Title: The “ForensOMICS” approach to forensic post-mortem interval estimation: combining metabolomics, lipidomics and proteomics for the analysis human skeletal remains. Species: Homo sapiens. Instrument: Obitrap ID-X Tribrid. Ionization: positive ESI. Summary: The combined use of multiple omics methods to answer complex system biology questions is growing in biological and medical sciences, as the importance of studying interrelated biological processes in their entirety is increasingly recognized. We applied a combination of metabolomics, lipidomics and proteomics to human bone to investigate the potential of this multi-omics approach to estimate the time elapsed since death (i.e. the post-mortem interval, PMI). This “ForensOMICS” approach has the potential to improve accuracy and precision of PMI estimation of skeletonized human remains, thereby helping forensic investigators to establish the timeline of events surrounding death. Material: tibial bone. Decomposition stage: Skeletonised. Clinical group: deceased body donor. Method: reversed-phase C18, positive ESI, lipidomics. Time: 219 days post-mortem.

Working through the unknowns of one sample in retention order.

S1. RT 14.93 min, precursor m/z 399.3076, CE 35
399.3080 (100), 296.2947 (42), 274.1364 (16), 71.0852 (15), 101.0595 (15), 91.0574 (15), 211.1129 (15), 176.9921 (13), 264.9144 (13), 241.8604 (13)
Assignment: Best ion formula, uncertain: C21H44NaO5+. Another ion of the same compound would help confirm this. The spectrum may be mixed.

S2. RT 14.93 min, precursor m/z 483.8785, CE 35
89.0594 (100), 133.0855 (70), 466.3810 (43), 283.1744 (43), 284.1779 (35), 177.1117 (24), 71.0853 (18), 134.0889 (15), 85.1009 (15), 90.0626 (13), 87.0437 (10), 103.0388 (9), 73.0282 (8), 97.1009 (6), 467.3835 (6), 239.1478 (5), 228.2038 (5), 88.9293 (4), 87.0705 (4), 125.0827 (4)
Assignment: Low-mass fragments fit 103.0388 C4H7O3+, 97.1009 C7H13+, 89.0594 C4H9O2+, 87.0437 C4H7O2+, 85.1009 C6H13+, 73.0282 C3H5O2+, 71.0853 C5H11+. Often a marker: 89.0594 (polyethylene glycol unit); isomers are possible. Formula: undetermined. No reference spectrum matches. The spectrum may be mixed.

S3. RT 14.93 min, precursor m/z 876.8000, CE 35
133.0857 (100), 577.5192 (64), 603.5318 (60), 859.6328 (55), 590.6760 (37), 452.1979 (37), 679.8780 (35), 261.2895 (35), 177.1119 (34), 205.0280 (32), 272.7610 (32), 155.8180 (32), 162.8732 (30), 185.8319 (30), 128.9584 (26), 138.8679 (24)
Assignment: Best ion formula, uncertain: C55H106NO6+. The spectrum may be mixed.

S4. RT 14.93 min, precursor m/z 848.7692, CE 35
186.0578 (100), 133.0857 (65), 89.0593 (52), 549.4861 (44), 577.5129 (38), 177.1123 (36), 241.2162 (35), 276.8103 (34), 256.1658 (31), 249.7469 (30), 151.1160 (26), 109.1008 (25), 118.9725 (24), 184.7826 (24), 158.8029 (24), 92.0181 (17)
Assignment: Composition C53H102NO6+; not identified further.

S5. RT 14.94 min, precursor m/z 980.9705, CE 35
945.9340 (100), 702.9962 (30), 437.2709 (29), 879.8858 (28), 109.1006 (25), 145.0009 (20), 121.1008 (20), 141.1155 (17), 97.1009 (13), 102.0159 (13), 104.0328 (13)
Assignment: Losses from the precursor: H2O + NH3 to 945.9340. Low-mass fragments fit 121.1008 C9H13+, 109.1006 C8H13+, 97.1009 C7H13+. Formula: undetermined. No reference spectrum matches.

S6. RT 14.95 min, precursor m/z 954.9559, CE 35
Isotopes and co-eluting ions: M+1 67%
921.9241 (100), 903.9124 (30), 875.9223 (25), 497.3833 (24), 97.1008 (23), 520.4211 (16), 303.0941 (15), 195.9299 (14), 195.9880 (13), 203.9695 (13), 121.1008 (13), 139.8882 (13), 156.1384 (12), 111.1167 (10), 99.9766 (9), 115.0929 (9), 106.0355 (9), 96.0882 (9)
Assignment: Low-mass fragments fit 156.1384 C9H18NO+, 121.1008 C9H13+, 111.1167 C8H15+, 97.1008 C7H13+. Formula: undetermined. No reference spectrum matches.

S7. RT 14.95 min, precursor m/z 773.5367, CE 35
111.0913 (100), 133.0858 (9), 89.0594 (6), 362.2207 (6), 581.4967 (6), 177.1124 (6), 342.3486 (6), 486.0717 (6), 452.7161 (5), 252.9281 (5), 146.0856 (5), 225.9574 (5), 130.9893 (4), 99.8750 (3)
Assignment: Low-mass fragments fit 111.0913 C6H11N2+, 89.0594 C4H9O2+. Formula: undetermined. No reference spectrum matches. The spectrum may be mixed.

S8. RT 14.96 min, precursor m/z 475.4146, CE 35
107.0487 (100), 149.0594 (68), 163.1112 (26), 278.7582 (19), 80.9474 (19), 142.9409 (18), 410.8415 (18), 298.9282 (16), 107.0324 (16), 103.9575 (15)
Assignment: Tentatively octadecyl 3-(3-tert-butyl-4-hydroxyphenyl)propanoate, CCCCCCCCCCCCCCCCCCOC(=O)CCc1ccc(O)c(C(C)(C)C)c1 or a related isomer (C31H54O3, [M+H]+). Class: Fatty Acyls. This scan alone may not settle the call.
Chance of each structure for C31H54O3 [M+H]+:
  octadecyl 3-(3-tert-butyl-4-hydroxyphenyl)propanoate, CCCCCCCCCCCCCCCCCCOC(=O)CCc1ccc(O)c(C(C)(C)C)c1, p=66%
  tetradecyl 3-(3,5-ditert-butyl-4-hydroxyphenyl)propanoate, CCCCCCCCCCCCCCOC(=O)CCc1cc(C(C)(C)C)c(O)c(C(C)(C)C)c1, p=4%
  not listed, p=30%
Peaks:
  163.1112 C11H15O+
  149.0594 C9H9O2+
  107.0487 C7H7O+

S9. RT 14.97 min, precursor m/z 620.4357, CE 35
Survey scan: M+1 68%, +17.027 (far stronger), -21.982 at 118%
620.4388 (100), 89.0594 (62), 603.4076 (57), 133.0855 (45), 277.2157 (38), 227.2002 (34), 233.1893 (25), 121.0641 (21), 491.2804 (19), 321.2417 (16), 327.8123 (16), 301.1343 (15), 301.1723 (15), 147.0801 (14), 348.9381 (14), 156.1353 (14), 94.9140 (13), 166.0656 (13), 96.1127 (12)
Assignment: Losses from the precursor: NH3 to 603.4076. Low-mass fragments fit 89.0594 C4H9O2+. Often a marker: 89.0594 (polyethylene glycol unit); isomers are possible. Formula: undetermined. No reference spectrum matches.

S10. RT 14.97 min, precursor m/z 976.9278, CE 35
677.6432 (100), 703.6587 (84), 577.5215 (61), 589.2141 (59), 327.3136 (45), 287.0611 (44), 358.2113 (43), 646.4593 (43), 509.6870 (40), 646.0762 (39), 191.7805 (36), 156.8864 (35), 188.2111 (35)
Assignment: Composition C62H122NO6+; not identified further. This scan alone may not settle the call.

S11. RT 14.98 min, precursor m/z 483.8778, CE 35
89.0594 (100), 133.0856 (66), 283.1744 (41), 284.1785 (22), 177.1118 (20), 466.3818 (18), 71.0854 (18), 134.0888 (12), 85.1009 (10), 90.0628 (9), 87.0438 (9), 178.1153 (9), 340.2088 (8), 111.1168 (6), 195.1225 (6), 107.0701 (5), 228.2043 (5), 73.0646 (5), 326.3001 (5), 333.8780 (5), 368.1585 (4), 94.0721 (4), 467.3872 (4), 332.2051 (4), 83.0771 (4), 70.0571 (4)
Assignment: Low-mass fragments fit 111.1168 C8H15+, 107.0701 C4H11O3+, 89.0594 C4H9O2+, 87.0438 C4H7O2+, 85.1009 C6H13+, 71.0854 C5H11+. Often a marker: 89.0594 (polyethylene glycol unit); isomers are possible. Formula: undetermined. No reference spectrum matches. The spectrum may be mixed.

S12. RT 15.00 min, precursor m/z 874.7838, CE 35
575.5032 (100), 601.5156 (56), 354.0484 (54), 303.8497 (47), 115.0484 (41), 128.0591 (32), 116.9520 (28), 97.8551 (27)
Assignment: C55H104NO6+; most likely C55H100O6 as [M+NH4]+. No structure assigned.

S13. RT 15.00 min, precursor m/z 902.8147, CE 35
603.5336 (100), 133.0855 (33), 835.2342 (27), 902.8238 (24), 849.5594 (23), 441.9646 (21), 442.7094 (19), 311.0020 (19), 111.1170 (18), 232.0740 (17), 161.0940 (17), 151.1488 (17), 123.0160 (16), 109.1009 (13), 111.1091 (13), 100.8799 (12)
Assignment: Best ion formula, uncertain: C57H108NO6+. The spectrum may be mixed.

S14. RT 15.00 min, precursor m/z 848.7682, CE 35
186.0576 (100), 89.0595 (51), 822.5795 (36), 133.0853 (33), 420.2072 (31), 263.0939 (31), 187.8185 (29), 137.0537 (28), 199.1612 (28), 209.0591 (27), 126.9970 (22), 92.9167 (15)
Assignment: Composition C53H102NO6+; not identified further. This scan alone may not settle the call. Some main peaks are unassigned, so the spectrum may be mixed.
